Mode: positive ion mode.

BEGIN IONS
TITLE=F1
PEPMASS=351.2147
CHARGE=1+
79.0545 1 C6H7+
81.0701 6 C6H9+
83.0857 2 C6H11+
95.0856 7 C7H11+
97.1013 2 C7H13+
105.0701 2 C8H9+
107.0859 3 C8H11+
109.1015 5 C8H13+
119.0857 2 C9H11+
121.1016 4 C9H13+
123.1168 2 C9H15+
125.0958 1 C8H13O+
133.1010 2 C10H13+
135.1171 2 C10H15+
137.1325 1 C10H17+
145.1014 2 C11H13+
147.1168 2 C11H15+
161.1328 2 C12H17+
217.1431 1 C11H21O4+
239.1379 4
248.1433 3
252.1265 1
261.1330 4
261.2219 2
270.1376 8
271.2060 1
279.1434 4
279.2320 4
288.1483 1
309.1643 4
317.6674 1
320.1694 4
320.6718 2
333.2055 3 C18H30NaO4+ (H2O lost)
334.2398 2
351.2150 100 C18H32NaO5+ (precursor)
END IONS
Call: Best ion formula, uncertain: C18H32NaO5+. This spectrum alone may not be enough to confirm it. Estimated probability 0.65. RT 115 s.

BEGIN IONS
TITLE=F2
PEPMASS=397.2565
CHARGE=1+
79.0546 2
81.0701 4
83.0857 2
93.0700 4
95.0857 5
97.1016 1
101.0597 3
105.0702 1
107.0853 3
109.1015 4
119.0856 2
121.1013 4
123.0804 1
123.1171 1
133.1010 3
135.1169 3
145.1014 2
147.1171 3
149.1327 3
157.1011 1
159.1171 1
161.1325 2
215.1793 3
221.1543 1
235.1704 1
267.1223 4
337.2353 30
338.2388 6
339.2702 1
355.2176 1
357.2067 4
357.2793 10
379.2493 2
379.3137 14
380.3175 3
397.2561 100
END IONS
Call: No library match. No confident formula. Neutral losses: C2H4O2 to 337.2353. Small ions: 161.1325 C12H17+, 149.1327 C11H17+, 147.1171 C11H15+, 145.1014 C11H13+, 135.1169 C10H15+, 133.1010 C10H13+, 121.1013 C9H13+, 119.0856 C9H11+, 109.1015 C8H13+, 107.0853 C8H11+, 95.0857 C7H11+, 93.0700 C7H9+, 83.0857 C6H11+, 81.0701 C6H9+, 79.0546 C6H7+. RT 115 s.

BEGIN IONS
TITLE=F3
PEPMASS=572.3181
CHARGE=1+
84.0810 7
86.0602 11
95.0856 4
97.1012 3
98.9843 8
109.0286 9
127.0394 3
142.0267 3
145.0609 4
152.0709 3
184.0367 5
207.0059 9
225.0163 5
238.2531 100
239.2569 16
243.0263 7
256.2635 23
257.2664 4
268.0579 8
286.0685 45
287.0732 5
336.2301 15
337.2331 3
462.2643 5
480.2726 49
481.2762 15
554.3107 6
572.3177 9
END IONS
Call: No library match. Tentative formulas, best first: C30H47NNaO8+, score 0.11. Small ions: 86.0602 C4H8NO+, 84.0810 C5H10N+. RT 119 s.

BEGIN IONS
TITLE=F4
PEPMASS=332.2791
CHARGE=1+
81.0701 30 C6H9+
83.0858 8 C6H11+
85.1015 11 C6H13+
91.0544 65 C7H7+
93.0700 10 C7H9+
95.0857 37 C7H11+
97.1013 7 C7H13+
99.0806 12 C6H11O+
105.0337 8 C7H5O+
107.0858 10 C8H11+
109.1014 21 C8H13+
113.0961 14 C7H13O+
119.0856 5 C9H11+
121.1013 12 C9H13+
123.1170 11 C9H15+
133.1014 10 C10H13+
135.1170 22 C10H15+
137.1326 10 C10H17+
147.1172 9 C11H15+
149.0600 100
149.1329 10 C11H17+
150.0633 11
151.1484 5 C11H19+
153.1273 5 C10H17O+
161.1327 6 C12H17+
163.1485 6 C12H19+
165.1276 5 C11H17O+
173.1327 5 C13H17+
191.1793 6
240.2689 38 C16H34N+ (C2H4O4 lost)
241.2724 6
243.2105 8 C18H27+ (H11NO4 lost)
261.2215 13 C18H29O+ (H9NO3 lost)
279.2318 97 C18H31O2+ (2 H2O + NH3 lost)
280.2353 23
297.2423 15 C18H33O3+ (H2O + NH3 lost)
END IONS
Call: Composition C18H38NO4+; not identified further. Estimated probability 0.99. RT 120 s.

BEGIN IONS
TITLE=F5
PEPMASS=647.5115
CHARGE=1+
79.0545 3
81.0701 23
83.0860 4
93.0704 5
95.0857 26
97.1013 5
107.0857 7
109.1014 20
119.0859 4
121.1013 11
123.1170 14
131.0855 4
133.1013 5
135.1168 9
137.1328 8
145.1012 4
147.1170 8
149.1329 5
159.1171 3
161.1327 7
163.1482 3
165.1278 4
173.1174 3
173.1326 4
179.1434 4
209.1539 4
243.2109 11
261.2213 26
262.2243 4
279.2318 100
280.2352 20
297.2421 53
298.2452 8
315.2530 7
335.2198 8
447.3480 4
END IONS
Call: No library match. Tentative formulas, best first: C36H71O9+, score 0.32. Small ions: 161.1327 C12H17+, 149.1329 C11H17+, 147.1170 C11H15+, 137.1328 C10H17+, 135.1168 C10H15+, 133.1013 C10H13+, 123.1170 C9H15+, 121.1013 C9H13+, 109.1014 C8H13+, 107.0857 C8H11+, 97.1013 C7H13+, 95.0857 C7H11+, 81.0701 C6H9+. RT 120 s.

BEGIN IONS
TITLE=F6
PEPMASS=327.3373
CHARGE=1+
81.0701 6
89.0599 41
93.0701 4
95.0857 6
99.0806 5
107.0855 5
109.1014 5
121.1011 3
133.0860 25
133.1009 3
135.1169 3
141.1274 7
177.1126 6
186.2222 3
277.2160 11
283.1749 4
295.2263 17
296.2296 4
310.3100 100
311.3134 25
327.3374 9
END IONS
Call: Ion C20H43N2O+, likely [M+H]+ of C20H42N2O; structure open. RT 121 s.

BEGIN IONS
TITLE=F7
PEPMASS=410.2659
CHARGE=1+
81.0701 6 C6H9+
84.0810 100 C5H10N+
85.0843 7
93.0700 4
95.0856 8 C7H11+
97.1013 3
107.0858 4 C8H11+
109.1016 5 C8H13+
114.0915 4
129.1022 3
130.0865 14 C6H12NO2+
131.1180 4
135.1172 4 C10H15+
147.1133 6
149.1328 3
155.0107 4 C3H8O5P+
161.1330 4
238.2532 49 C16H32N+
239.2564 8
256.2637 23 C16H34NO+
257.2669 5
346.3100 8
357.2776 3
392.2560 14 C19H39NO5P+ (H2O lost)
393.2607 3
410.2694 16 C19H41NO6P+ (precursor)
END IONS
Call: Likely the lipid LPE O-14:1 (C19H40NO6P, [M+H]+). Estimated probability 0.85. RT 122 s.

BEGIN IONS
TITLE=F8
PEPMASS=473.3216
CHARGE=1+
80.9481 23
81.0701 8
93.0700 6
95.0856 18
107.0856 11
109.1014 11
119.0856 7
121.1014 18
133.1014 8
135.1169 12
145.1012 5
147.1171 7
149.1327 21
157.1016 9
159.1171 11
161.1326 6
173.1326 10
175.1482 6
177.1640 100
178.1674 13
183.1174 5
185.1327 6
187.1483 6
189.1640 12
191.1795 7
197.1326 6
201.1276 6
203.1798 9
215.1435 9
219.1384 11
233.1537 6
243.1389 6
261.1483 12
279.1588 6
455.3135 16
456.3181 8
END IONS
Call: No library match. Tentative formulas, best first: C24H45N2O7+, score 0.58. Top candidate: [M+H]+ of C24H44N2O7. If C24H45N2O7+: assigned ions: 455.3135 C24H43N2O6+, 243.1389 C16H19O2+, 233.1537 C15H21O2+, 219.1384 C14H19O2+, 215.1435 C15H19O+, 203.1798 C15H23+, 201.1276 C14H17O+, 197.1326 C15H17+, 191.1795 C14H23+, 189.1640 C14H21+, 187.1483 C14H19+, 185.1327 C14H17+, 183.1174 C14H15+, 177.1640 C13H21+, 175.1482 C13H19+, 173.1326 C13H17+, 161.1326 C12H17+, 159.1171 C12H15+, 157.1016 C12H13+, 149.1327 C11H17+, 147.1171 C11H15+, 145.1012 C11H13+, 135.1169 C10H15+, 133.1014 C10H13+, 121.1014 C9H13+, 119.0856 C9H11+, 109.1014 C8H13+, 107.0856 C8H11+, 95.0856 C7H11+, 93.0700 C7H9+, 81.0701 C6H9+. Neutral losses: H2O to 455.3135. RT 122 s.

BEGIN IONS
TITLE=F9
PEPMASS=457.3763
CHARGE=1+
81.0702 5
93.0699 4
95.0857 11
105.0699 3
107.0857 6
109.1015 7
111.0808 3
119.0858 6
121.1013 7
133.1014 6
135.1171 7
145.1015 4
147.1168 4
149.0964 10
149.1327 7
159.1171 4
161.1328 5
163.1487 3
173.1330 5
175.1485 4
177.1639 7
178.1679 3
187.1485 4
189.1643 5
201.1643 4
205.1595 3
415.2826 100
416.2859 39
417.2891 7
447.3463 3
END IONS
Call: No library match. No confident formula. Small ions: 161.1328 C12H17+, 149.1327 C11H17+, 135.1171 C10H15+, 133.1014 C10H13+, 121.1013 C9H13+, 119.0858 C9H11+, 109.1015 C8H13+, 107.0857 C8H11+, 95.0857 C7H11+, 81.0702 C6H9+. RT 123 s.

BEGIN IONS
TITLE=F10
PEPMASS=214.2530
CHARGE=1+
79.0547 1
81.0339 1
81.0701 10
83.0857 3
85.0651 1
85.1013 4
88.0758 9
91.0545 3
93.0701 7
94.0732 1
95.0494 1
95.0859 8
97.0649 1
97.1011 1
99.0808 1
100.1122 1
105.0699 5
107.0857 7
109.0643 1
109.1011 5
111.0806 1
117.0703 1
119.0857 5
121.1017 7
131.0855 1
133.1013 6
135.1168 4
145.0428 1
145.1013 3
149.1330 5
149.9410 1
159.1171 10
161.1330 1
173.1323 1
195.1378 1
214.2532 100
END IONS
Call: Ion C14H32N+, likely [M+H]+ of C14H31N; structure open. RT 123 s.

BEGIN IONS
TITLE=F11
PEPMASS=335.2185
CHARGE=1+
81.0702 1 C6H9+
95.0856 1 C7H11+
109.1015 1 C8H13+
195.0992 2 C9H16NaO3+
299.2006 1
317.2101 1 C18H30NaO3+ (H2O lost)
335.2196 100 C18H32NaO4+ (precursor)
END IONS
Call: Ion C18H32NaO4+, likely [M+Na]+ of C18H32O4; structure open. Estimated probability 0.86. RT 123 s.
Candidates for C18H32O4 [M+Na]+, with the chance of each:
9-hydroxy-9-[(1E,3Z)-nona-1,3-dienoxy]nonanoic acid, CCCCCC=CC=COC(O)CCCCCCCC(=O)O: 0.07
other: 0.93

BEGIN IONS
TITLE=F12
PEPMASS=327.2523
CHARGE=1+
79.0546 4
81.0702 7 C6H9+
83.0857 5 C6H11+
89.0599 47
93.0701 7 C7H9+
95.0856 8 C7H11+
97.1015 4 C7H13+
99.0805 9 C6H11O+
105.0703 3
107.0855 6 C8H11+
109.1014 6 C8H13+
111.0805 3
119.0857 4
121.1012 8 C9H13+
125.0961 4 C8H13O+
133.0860 30
135.1170 8 C10H15+
141.1276 12 C9H17O+
147.1167 3
149.1329 4 C11H17+
151.1118 4 C10H15O+
153.1275 3
161.1326 4
163.1120 5 C11H15O+
169.1223 5 C10H17O2+
177.1126 6
186.2219 4
277.2161 23 C18H29O2+ (CH6O2 lost)
278.2189 6
280.1441 7
283.1751 4
293.2112 3
295.2264 33 C18H31O3+ (CH4O lost)
296.2296 7
310.3101 100
311.3136 24
END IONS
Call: Best ion formula, uncertain: C19H35O4+. Estimated probability 0.55. RT 123 s.

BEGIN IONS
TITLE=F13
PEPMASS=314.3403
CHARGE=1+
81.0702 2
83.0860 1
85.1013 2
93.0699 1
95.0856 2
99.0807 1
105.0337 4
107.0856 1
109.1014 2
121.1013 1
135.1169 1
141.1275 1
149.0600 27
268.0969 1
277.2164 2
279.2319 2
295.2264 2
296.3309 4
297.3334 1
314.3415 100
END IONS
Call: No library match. No confident formula. Neutral losses: H2O to 296.3309. Small ions: 109.1014 C8H13+, 95.0856 C7H11+, 85.1013 C6H13+, 81.0702 C6H9+. RT 124 s.

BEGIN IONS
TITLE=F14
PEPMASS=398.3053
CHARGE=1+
81.0702 13 C6H9+
89.0598 4
93.0701 5 C7H9+
95.0857 11 C7H11+
105.0700 4 C8H9+
107.0856 8 C8H11+
109.1014 8 C8H13+
119.0855 5 C9H11+
121.1013 9 C9H13+
133.1014 7 C10H13+
135.1169 13 C10H15+
147.1171 8 C11H15+
149.1328 9 C11H17+
161.1327 8 C12H17+
163.1484 5 C12H19+
167.1068 4 C10H15O2+
175.1483 11 C13H19+
181.1225 7 C11H17O2+
189.1639 9 C14H21+
195.1380 13 C12H19O2+
201.1641 7 C15H21+
203.1795 8 C15H23+
215.1799 17 C16H23+
221.1539 6 C14H21O2+
229.1955 10 C17H25+
243.2108 9 C18H27+
247.1695 5 C16H23O2+
275.2008 5 C18H27O2+
296.2943 4
321.2582 14 C24H33+ (C2H7NO2 lost)
322.2610 4
339.2690 31 C24H35O+ (C2H5NO lost)
340.2720 7
357.2795 100 C24H37O2+ (C2H3N lost)
358.2827 28
379.3144 7
END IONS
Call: Best ion formula, uncertain: C26H40NO2+. Estimated probability 0.65. RT 125 s.
Candidates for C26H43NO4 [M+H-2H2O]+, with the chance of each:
CC(=O)NC1CC2CC(O)CCC2(C)C2CCC3(C)C(C(C)CCC(=O)O)CCC3C12: 0.10
CC(=O)NC1CCC2(C)C(C1)CC(O)C1C2CCC2(C)C(C(C)CCC(=O)O)CCC12 (in silico): 0.07
other: 0.83

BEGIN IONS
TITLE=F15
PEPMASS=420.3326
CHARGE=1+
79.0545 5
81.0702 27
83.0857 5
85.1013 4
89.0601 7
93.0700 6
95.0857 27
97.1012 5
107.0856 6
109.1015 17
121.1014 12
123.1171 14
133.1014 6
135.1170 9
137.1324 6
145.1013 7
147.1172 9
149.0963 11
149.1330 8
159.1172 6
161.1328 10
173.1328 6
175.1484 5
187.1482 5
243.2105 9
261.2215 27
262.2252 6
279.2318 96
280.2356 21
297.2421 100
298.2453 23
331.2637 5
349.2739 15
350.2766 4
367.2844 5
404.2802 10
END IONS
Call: Best ion formula, uncertain: C22H46NO6+. Another ion of the same compound would help confirm this. Some main peaks are unassigned, so the spectrum may be mixed. RT 126 s.

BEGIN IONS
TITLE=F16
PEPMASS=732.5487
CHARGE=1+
99.0807 5 C6H11O+
101.0962 5 C6H13O+
115.0756 17 C6H11O2+
117.0912 100 C6H13O2+
118.0944 6
175.1332 43 C9H19O3+
176.1366 4
233.1753 15 C12H25O4+
291.2162 4 C15H31O5+
447.3478 10
448.3516 4
END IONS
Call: [M+NH4]+ of C36H74O13; best candidate, uncertain: PPG (12), CC(O)COC(C)COC(C)COC(C)COC(C)COC(C)COC(C)COC(C)COC(C)COC(C)COC(C)COC(C)CO. Estimated probability 0.68. RT 127 s.
Candidates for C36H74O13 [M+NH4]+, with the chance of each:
PPG (12), CC(O)COC(C)COC(C)COC(C)COC(C)COC(C)COC(C)COC(C)COC(C)COC(C)COC(C)COC(C)CO: 0.68
OCCCOCCCOCCCOCCCOCCCOCCCOCCCOCCCOCCCOCCCOCCCOCCCO: 0.05
other: 0.27

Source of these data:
Mass spectrometer: Q Exactive
Method: C18 UHPLC, Q Exactive, positive mode
Run type: blank
Study: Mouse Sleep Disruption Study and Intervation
Tags: Sleep Disruption
Accession: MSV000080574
